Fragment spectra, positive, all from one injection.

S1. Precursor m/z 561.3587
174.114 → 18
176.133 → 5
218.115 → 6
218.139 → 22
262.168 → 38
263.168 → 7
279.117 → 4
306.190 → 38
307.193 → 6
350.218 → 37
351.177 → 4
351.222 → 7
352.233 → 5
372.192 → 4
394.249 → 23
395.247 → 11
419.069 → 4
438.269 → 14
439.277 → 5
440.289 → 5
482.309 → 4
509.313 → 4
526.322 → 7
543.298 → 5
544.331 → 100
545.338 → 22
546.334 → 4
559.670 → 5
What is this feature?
Best ion formula, uncertain: C24H53N2O12+. This scan alone may not settle the call. Confidence 0.72. Observed at 166 s.
Peaks: 174.114 C8H16NO3+; 218.139 C10H20NO4+; 306.190 C14H28NO6+; 352.233 C16H34NO7+; 509.313 C23H45N2O10+ (CH8O2 lost); 526.322 C24H48NO11+ (H2O + NH3 lost); 544.331 C24H50NO12+ (NH3 lost)

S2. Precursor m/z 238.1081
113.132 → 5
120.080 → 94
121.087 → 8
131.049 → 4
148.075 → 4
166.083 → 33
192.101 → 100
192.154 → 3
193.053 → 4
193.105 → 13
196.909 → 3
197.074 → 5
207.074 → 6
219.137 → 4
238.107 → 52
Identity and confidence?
Tentatively N-lactoyl-phenylalanine, CC(O)C(=O)NC(Cc1ccccc1)C(=O)O (C12H15NO4, [M+H]+). Class: Carboxylic acids and derivatives. Confidence 0.60. Observed at 170 s.
Candidates for C12H15NO4 [M+H]+, with the chance of each: 60% N-lactoyl-phenylalanine, CC(O)C(=O)NC(Cc1ccccc1)C(=O)O; 7% 3-hydroxypropionyl phenylalanine, O=C(CCO)NC(Cc1ccccc1)C(=O)O; 33% not listed
Peaks: 120.080 C8H10N+ (C4H6O4 lost); 131.049 C9H7O+ (C3H9NO3 lost); 192.101 C11H14NO2+ (CH2O2 lost); 238.107 C12H16NO4+ (precursor)

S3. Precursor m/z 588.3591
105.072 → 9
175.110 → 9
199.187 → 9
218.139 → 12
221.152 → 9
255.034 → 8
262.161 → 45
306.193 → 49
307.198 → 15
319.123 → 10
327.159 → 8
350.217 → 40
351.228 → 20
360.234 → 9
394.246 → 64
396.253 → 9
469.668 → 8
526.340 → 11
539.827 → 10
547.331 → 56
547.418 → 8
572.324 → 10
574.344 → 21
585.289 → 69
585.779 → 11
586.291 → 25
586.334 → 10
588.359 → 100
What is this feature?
Best ion formula, uncertain: C26H54NO13+. Another ion of the same compound would help confirm this. Confidence 0.74. Observed at 172 s.
Peaks: 105.072 C8H9+; 175.110 C12H15O+; 218.139 C10H20NO4+; 221.152 C14H21O2+; 255.034 C7H11O10+; 262.161 C19H20N+; 306.193 C14H28NO6+; 319.123 C10H23O11+; 350.217 C16H32NO7+; 394.246 C18H36NO8+ (C8H18O5 lost); 547.331 C24H51O13+ (C2H3N lost); 572.324 C25H50NO13+ (CH4 lost); 574.344 C25H52NO13+ (CH2 lost); 588.359 C26H54NO13+ (precursor)

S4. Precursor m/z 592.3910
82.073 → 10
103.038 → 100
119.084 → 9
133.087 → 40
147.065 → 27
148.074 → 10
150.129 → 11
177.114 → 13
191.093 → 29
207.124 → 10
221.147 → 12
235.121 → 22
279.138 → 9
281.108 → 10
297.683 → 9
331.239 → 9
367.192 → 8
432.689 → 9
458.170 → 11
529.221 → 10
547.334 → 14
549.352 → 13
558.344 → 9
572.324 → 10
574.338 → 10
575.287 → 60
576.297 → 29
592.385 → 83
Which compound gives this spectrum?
Best ion formula, uncertain: C26H58NO13+. This scan alone may not settle the call. Confidence 0.80. Observed at 174 s.
Peaks: 103.038 C4H7O3+; 119.084 C9H11+; 133.087 C6H13O3+; 147.065 C6H11O4+; 150.129 C10H16N+; 177.114 C8H17O4+; 191.093 C8H15O5+; 207.124 C9H19O5+; 279.138 C19H19O2+; 547.334 C24H51O13+ (C2H7N lost); 558.344 C25H52NO12+ (CH6O lost); 592.385 C26H58NO13+ (precursor)

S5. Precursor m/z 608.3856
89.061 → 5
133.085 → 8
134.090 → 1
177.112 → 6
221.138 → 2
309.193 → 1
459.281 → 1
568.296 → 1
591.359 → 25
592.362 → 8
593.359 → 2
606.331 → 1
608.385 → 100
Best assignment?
Likely HO-PEG13-OH, OCCOCCOCCOCCOCCOCCOCCOCCOCCOCCOCCOCCOCCO (C26H54O14, [M+NH4]+). Class: Organooxygen compounds. Confidence 0.83. Observed at 178 s.
Candidates for C26H54O14 [M+NH4]+, with the chance of each: 83% HO-PEG13-OH, OCCOCCOCCOCCOCCOCCOCCOCCOCCOCCOCCOCCOCCO; 17% not listed
Peaks: 89.061 C4H9O2+ from *CCOCCO; 133.085 C6H13O3+ from *CCOCCOCCO; 177.112 C8H17O4+ from *CCOCCOCCOCCO; 221.138 C10H21O5+ from *CCOCCOCCOCCOCCO; 309.193 C14H29O7+ from *CCOCCOCCOCCOCCOCCOCCO; 591.359 C26H55O14+ (NH3 lost); 608.385 C26H58NO14+ (precursor)

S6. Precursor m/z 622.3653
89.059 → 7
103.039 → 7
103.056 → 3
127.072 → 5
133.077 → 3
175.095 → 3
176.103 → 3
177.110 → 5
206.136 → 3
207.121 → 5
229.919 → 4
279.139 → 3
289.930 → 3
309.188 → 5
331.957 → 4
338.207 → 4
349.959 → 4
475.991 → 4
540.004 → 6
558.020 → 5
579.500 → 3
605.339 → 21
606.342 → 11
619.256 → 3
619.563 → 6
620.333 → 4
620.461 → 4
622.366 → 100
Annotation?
Mass differences fit NH3 to 605.339. Small ions: 89.059 C4H9O2+. No confident formula. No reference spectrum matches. Observed at 179 s.

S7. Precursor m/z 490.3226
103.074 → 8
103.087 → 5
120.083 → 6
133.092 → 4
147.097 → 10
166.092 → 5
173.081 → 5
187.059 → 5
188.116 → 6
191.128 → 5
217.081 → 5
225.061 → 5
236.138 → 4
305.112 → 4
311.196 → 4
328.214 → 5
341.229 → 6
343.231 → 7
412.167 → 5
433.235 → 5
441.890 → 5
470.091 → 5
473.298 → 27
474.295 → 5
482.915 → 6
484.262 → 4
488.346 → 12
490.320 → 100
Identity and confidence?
Mass differences fit NH3 to 473.298. Small ions: 103.087 C4H11N2O+. No confident formula. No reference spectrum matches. Observed at 179 s.

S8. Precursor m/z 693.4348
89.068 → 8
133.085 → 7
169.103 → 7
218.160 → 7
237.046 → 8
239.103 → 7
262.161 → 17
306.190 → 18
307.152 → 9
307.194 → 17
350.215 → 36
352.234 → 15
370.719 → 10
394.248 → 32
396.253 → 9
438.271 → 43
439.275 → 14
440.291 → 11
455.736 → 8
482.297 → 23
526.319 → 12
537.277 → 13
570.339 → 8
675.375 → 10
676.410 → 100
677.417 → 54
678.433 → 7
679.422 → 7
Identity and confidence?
Best ion formula, uncertain: C30H65N2O15+. Another ion of the same compound would help confirm this. Confidence 0.61. Observed at 180 s.
Peaks: 133.085 C6H13O3+; 169.103 C13H13+; 239.103 C11H15N2O4+; 262.161 C19H20N+; 306.190 C14H28NO6+; 352.234 C16H34NO7+; 537.277 C21H45O15+ (C9H20N2 lost); 676.410 C30H62NO15+ (NH3 lost)

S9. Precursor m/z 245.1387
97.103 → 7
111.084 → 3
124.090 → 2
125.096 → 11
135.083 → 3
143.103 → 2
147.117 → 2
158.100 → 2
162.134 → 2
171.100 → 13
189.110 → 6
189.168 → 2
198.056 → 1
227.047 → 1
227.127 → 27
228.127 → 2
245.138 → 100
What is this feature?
Best ion formula, uncertain: C12H21O5+. Another ion of the same compound would help confirm this. Confidence 0.75. Observed at 181 s.
Peaks: 125.096 C8H13O+ (C4H8O4 lost); 147.117 C11H15+ (CH6O5 lost); 171.100 C9H15O3+ (C3H6O2 lost); 227.127 C12H19O4+ (H2O lost); 245.138 C12H21O5+ (precursor)

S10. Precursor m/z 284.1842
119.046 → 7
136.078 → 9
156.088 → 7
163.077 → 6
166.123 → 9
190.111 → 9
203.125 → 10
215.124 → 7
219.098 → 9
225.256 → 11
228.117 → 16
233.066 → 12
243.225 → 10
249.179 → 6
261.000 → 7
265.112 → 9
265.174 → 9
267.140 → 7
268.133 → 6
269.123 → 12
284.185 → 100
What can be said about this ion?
Best ion formula, uncertain: C13H27NNaO4+. Another ion of the same compound would help confirm this. Observed at 184 s.

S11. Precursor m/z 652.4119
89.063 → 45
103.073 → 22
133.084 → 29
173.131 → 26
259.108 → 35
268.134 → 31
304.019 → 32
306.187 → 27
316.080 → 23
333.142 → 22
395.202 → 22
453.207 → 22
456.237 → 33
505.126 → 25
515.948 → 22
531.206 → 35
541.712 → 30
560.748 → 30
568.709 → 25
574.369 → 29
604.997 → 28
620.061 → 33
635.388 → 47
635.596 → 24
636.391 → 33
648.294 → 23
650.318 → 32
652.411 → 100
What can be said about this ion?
Ion formula C28H62NO15+; adduct and structure open. This scan alone may not settle the call. Observed at 185 s.

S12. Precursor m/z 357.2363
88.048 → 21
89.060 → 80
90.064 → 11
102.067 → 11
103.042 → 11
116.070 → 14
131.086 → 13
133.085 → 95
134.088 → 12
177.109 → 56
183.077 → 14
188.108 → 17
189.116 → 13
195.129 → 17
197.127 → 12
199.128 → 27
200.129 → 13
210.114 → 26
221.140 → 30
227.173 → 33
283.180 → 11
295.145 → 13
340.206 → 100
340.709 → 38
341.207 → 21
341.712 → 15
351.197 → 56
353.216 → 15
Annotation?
Small ions: 116.070 C5H10NO2+, 89.060 C4H9O2+. No confident formula. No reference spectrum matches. Observed at 185 s.

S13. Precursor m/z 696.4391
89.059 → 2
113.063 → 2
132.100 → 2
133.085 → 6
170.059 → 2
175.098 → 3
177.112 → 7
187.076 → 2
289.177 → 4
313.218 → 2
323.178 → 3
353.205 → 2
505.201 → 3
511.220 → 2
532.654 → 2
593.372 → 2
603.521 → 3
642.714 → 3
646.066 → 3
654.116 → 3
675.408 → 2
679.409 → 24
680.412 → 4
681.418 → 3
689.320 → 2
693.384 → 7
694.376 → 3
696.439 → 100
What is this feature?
Tentatively HO-PEG15-OH, OCCOCCOCCOCCOCCOCCOCCOCCOCCOCCOCCOCCOCCOCCOCCO (C30H62O16, [M+NH4]+). Confidence 0.52. Observed at 187 s.
Candidates for C30H62O16 [M+NH4]+, with the chance of each: 52% HO-PEG15-OH, OCCOCCOCCOCCOCCOCCOCCOCCOCCOCCOCCOCCOCCOCCOCCO; 48% not listed
Peaks: 89.059 C4H9O2+; 133.085 C6H13O3+; 170.059 C11H8NO+; 175.098 C8H15O4+; 177.112 C8H17O4+; 187.076 C12H11O2+; 289.177 C18H25O3+; 313.218 C21H29O2+; 323.178 C25H23+; 511.220 C18H39O16+ (C12H27N lost); 679.409 C30H63O16+ (NH3 lost); 696.439 C30H66NO16+ (precursor)

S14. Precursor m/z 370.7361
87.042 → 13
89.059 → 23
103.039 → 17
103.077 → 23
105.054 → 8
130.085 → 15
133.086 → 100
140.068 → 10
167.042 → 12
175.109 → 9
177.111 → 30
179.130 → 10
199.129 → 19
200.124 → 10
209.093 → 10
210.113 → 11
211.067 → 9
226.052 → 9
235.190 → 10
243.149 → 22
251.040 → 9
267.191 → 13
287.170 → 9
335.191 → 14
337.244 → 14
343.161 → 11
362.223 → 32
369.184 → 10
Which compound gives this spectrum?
Small ions: 105.054 C4H9O3+, 89.059 C4H9O2+. No confident formula. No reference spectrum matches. Observed at 190 s.

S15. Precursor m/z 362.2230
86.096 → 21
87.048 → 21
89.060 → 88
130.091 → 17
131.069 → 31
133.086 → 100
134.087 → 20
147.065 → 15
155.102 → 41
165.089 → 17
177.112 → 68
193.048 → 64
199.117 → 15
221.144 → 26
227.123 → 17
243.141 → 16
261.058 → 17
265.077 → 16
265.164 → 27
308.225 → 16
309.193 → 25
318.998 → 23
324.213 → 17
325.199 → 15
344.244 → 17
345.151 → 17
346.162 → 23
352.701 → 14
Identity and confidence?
Small ions: 89.060 C4H9O2+, 86.096 C5H12N+. No confident formula. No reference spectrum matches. Observed at 190 s.

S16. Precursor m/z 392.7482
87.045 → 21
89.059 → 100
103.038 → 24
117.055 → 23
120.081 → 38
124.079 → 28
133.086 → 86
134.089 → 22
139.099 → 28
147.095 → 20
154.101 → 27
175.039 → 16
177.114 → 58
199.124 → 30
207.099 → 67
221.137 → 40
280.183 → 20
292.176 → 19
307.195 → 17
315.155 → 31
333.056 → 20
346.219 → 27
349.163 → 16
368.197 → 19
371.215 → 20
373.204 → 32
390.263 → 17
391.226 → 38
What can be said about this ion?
Small ions: 103.038 C4H7O3+, 89.059 C4H9O2+, 87.045 C4H7O2+. No confident formula. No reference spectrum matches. Observed at 194 s.

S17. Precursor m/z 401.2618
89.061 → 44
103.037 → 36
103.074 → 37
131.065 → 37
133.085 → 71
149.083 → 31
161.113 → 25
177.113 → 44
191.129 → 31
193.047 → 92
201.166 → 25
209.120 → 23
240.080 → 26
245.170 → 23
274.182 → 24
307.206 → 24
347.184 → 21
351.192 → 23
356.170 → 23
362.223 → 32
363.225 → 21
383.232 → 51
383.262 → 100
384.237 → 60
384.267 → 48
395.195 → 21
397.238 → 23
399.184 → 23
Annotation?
Mass differences fit NH3 to 384.237. Small ions: 89.061 C4H9O2+. No confident formula. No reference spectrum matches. Observed at 194 s.

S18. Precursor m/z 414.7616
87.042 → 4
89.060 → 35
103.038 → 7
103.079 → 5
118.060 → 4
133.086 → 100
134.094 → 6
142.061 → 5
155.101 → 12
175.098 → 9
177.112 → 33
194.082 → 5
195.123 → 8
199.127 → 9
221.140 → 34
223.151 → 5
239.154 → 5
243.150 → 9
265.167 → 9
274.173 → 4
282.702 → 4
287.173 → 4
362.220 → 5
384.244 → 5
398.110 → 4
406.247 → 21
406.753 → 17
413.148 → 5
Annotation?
Small ions: 103.038 C4H7O3+, 89.060 C4H9O2+. No confident formula. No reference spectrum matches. Observed at 195 s.

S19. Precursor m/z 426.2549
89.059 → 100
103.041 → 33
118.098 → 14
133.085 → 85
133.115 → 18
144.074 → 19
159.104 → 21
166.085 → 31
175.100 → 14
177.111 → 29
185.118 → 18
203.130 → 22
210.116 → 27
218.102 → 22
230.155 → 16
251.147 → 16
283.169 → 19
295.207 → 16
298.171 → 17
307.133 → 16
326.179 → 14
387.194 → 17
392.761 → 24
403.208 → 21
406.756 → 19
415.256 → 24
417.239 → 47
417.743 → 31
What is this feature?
Small ions: 118.098 C4H12N3O+, 89.059 C4H9O2+. No confident formula. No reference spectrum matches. Observed at 196 s.

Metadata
Organism: Homo sapiens
MS platform: maXis
Preparation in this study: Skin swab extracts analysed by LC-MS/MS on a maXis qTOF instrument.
Sample: material: skin swab extract
Data set: skin swabs
Accession: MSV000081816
